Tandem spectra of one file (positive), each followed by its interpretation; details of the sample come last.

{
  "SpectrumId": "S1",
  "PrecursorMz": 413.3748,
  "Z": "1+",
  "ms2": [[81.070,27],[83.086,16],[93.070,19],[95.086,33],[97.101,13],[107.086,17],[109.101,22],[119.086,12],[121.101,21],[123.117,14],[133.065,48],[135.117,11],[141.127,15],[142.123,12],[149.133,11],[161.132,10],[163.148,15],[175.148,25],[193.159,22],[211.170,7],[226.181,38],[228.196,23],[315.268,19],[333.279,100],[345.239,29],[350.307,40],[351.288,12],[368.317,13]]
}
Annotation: Mass differences fit C2H7N to 368.317. Formula candidates: C24H49N2O3+ (81% of fragment height). Elutes at 12.7 min.

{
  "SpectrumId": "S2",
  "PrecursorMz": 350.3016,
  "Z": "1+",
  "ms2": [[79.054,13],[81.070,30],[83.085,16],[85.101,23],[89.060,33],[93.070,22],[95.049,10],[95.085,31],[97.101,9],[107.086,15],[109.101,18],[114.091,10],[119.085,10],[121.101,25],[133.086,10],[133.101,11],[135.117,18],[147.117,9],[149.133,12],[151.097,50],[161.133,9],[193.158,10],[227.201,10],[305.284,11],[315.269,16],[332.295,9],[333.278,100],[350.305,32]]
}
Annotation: No confident match or formula. Elutes at 12.7 min.

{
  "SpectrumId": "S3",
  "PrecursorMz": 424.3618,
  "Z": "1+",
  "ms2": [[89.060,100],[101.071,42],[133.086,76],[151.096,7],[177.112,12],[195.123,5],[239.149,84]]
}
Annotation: Likely Laureth-5, CCCCCCCCCCCCOCCOCCOCCOCCOCCO or a close isomer (C22H46O6, [M+NH4]+). Class: Organooxygen compounds. (p = 0.76). Elutes at 12.6 min.
Ranked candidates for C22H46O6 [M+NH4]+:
- Laureth-5, CCCCCCCCCCCCOCCOCCOCCOCCOCCO (48%)
- CCCCCCCCCCC(C)OCCOCCOCCOCCOCCO (17%)
- CCCCCCCCCC(CC)OCCOCCOCCOCCOCCO (9%)
- CCCCCCCC(CCCC)OCCOCCOCCOCCOCCO (4%)
- not listed (22%)
Peaks:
- 151.096: C6H15O4+
- 195.123: C8H19O5+
- 239.149: C10H23O6+

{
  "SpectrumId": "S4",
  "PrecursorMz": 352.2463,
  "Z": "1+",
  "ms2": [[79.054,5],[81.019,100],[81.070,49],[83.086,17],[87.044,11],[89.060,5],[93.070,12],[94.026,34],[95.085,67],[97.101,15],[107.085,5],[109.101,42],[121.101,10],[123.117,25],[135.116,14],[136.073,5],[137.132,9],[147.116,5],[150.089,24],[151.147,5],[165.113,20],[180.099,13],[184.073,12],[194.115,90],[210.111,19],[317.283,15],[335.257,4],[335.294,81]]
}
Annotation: No confident match or formula. Elutes at 12.6 min.

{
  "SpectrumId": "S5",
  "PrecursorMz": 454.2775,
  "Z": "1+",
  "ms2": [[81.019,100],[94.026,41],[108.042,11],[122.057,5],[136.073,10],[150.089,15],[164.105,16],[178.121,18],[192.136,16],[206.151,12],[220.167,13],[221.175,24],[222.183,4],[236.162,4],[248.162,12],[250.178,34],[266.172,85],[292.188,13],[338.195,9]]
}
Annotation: Ion formula probably C22H41NNaO7+. (p = 0.59). Elutes at 12.8 min.
Peaks:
- 81.019: CH5O4+
- 94.026: C3H5NNaO+
- 108.042: C4H7NNaO+
- 122.057: C5H9NNaO+
- 136.073: C6H11NNaO+
- 150.089: C7H13NNaO+
- 164.105: C8H15NNaO+
- 178.121: C9H17NNaO+
- 192.136: C10H19NNaO+
- 206.151: C11H21NNaO+
- 220.167: C12H23NNaO+
- 221.175: C11H25O4+
- 222.183: C12H25NNaO+
- 248.162: C13H23NNaO2+
- 250.178: C13H25NNaO2+
- 266.172: C13H25NNaO3+
- 292.188: C15H27NNaO3+
- 338.195: C16H29NNaO5+

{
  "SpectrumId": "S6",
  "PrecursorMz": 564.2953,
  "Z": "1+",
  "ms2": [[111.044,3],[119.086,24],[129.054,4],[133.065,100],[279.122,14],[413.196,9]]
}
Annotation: Ion formula probably C33H42NO7+. (p = 0.52). Elutes at 12.3 min.
Peaks:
- 119.086: C9H11+
- 133.065: C9H9O+
- 279.122: C15H19O5+
- 413.196: C24H29O6+

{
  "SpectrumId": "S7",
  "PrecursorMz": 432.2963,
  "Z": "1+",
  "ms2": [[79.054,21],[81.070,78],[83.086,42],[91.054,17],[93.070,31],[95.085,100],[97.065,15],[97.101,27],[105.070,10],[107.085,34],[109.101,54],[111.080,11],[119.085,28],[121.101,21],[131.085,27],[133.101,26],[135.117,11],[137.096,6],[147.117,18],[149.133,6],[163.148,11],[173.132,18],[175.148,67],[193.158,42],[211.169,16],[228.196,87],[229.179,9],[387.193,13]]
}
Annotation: Formula candidates: C22H42NO7+ (100% of fragment height). Assuming C22H42NO7+: main product ions: 229.179 C13H25O3+, 228.196 C13H26NO2+, 211.169 C13H23O2+, 193.158 C13H21O+, 175.148 C13H19+, 173.132 C13H17+, 163.148 C12H19+, 149.133 C11H17+, 147.117 C11H15+, 137.096 C9H13O+, 135.117 C10H15+, 133.101 C10H13+, 131.085 C10H11+, 121.101 C9H13+, 119.085 C9H11+, 111.080 C7H11O+, 109.101 C8H13+, 107.085 C8H11+, 105.070 C8H9+, 97.101 C7H13+, 97.065 C6H9O+, 95.085 C7H11+, 93.070 C7H9+, 91.054 C7H7+, 83.086 C6H11+, 81.070 C6H9+, 79.054 C6H7+. Elutes at 12.8 min.

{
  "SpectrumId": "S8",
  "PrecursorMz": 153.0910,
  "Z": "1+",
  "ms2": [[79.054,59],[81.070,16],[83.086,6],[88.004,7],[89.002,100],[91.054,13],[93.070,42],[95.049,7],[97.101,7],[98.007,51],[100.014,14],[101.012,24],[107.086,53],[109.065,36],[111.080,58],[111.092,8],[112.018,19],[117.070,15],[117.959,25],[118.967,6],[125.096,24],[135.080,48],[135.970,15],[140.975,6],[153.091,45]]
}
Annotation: The ion is C9H13O2+. (p = 1.00). Elutes at 12.7 min.
Peaks:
- 79.054: C6H7+ (loss of C3H6O2)
- 81.070: C6H9+ (loss of C3H4O2)
- 83.086: C6H11+ (loss of C3H2O2)
- 91.054: C7H7+ (loss of C2H6O2)
- 93.070: C7H9+ (loss of C2H4O2)
- 95.049: C6H7O+ (loss of C3H6O)
- 97.101: C7H13+ (loss of C2O2)
- 107.086: C8H11+ (loss of CH2O2)
- 109.065: C7H9O+ (loss of C2H4O)
- 111.080: C7H11O+ (loss of C2H2O)
- 117.070: C9H9+ (loss of 2 H2O)
- 125.096: C8H13O+ (loss of CO)
- 135.080: C9H11O+ (loss of H2O)
- 153.091: C9H13O2+ precursor

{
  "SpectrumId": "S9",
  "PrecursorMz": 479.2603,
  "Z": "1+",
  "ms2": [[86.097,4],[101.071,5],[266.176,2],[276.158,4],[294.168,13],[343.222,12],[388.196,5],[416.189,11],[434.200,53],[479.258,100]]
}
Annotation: Formula candidates: C21H39N2O10+ (88% of fragment height). Elutes at 12.6 min.

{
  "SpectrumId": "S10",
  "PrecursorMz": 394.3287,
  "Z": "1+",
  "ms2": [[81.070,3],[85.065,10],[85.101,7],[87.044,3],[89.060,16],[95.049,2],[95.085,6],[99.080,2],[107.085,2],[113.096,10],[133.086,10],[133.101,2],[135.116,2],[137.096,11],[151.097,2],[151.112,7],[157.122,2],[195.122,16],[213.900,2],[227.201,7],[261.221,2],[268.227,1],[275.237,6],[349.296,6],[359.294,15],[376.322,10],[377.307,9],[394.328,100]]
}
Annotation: Ion formula probably C22H45NNaO3+. Another ion of the same compound would help confirm this. (p = 0.88). Elutes at 12.5 min.
Peaks:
- 81.070: C6H9+
- 85.065: C5H9O+
- 85.101: C6H13+
- 87.044: C4H7O2+
- 95.049: C6H7O+
- 95.085: C7H11+
- 99.080: C6H11O+
- 107.085: C8H11+
- 113.096: C7H13O+
- 133.101: C10H13+
- 135.116: C10H15+
- 137.096: C9H13O+
- 151.112: C10H15O+
- 157.122: C9H17O2+
- 227.201: C14H27O2+
- 268.227: C16H30NO2+
- 275.237: C19H31O+
- 394.328: C22H45NNaO3+ precursor

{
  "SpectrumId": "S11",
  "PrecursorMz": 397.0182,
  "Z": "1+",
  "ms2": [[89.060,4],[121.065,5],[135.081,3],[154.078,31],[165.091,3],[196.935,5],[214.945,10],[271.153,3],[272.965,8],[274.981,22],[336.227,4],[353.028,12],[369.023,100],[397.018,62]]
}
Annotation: Mass differences fit CO to 369.023, CO2 to 353.028. Elutes at 12.3 min.

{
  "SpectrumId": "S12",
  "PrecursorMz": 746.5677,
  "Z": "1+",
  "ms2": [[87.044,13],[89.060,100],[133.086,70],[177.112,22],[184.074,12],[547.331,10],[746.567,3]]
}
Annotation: Ion formula probably C37H80NO13+. Class: Organooxygen compounds. (p = 0.66). Elutes at 12.8 min.
Ranked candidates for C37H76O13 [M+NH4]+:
- CCCCCCCCCCCCCOCCOCCOCCOCCOCCOCCOCCOCCOCCOCCOCCOCCO (16%)
- CCCCCCCCCCCC(C)OCCOCCOCCOCCOCCOCCOCCOCCOCCOCCOCCOCCO (in silico) (6%)
- not listed (78%)
Peaks:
- 87.044: C4H7O2+
- 89.060: C4H9O2+
- 133.086: C6H13O3+
- 177.112: C8H17O4+
- 184.074: C9H12O4+•
- 547.331: C24H51O13+
- 746.567: C37H80NO13+ precursor

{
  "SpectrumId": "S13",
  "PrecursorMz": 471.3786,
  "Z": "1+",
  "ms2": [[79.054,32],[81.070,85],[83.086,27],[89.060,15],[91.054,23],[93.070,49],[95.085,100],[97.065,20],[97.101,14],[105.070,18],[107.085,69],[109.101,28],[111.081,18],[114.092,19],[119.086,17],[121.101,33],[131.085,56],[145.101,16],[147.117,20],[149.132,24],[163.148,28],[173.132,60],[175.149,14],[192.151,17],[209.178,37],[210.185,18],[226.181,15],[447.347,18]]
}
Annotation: Formula candidates: C26H51N2O5+ (100% of fragment height). Assuming C26H51N2O5+: fragment formulas: 226.181 C13H24NO2+, 210.185 C13H24NO+, 175.149 C13H19+, 173.132 C13H17+, 163.148 C12H19+, 149.132 C11H17+, 147.117 C11H15+, 145.101 C11H13+, 131.085 C10H11+, 121.101 C9H13+, 119.086 C9H11+, 114.092 C6H12NO+, 111.081 C7H11O+, 109.101 C8H13+, 107.085 C8H11+, 105.070 C8H9+, 97.101 C7H13+, 97.065 C6H9O+, 95.085 C7H11+, 93.070 C7H9+, 91.054 C7H7+, 83.086 C6H11+, 81.070 C6H9+, 79.054 C6H7+. Elutes at 12.7 min.

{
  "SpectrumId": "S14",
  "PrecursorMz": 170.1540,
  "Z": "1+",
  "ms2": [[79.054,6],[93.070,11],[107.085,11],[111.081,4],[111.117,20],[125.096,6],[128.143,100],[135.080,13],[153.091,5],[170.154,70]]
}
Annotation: Ion C10H20NO+, likely [M+H]+ of C10H19NO; structure open. (p = 0.86). Elutes at 12.6 min.
Peaks:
- 79.054: C6H7+ (loss of C4H13NO)
- 93.070: C7H9+ (loss of C3H11NO)
- 107.085: C8H11+ (loss of C2H9NO)
- 111.081: C7H11O+ (loss of C3H9N)
- 111.117: C8H15+ (loss of C2H5NO)
- 125.096: C8H13O+ (loss of C2H7N)
- 128.143: C8H18N+ (loss of C2H2O)
- 170.154: C10H20NO+ precursor

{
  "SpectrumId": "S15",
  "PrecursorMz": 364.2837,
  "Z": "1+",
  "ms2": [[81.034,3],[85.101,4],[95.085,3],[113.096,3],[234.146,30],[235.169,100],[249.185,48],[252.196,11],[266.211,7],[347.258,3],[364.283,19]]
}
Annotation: Ion formula probably C22H38NO3+. (p = 0.81). Elutes at 12.4 min.
Peaks:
- 235.169: C15H23O2+
- 249.185: C16H25O2+
- 252.196: C15H26NO2+
- 266.211: C16H28NO2+ (loss of C6H10O)
- 364.283: C22H38NO3+ precursor

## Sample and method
Run details: blank or medium control
